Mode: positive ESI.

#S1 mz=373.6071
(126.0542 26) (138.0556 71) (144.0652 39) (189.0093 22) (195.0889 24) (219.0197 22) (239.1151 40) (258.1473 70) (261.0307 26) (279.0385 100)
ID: Unassigned. Eluted at 0.3 min.

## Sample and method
Source: Homo sapiens
MS platform: maXis
Preparation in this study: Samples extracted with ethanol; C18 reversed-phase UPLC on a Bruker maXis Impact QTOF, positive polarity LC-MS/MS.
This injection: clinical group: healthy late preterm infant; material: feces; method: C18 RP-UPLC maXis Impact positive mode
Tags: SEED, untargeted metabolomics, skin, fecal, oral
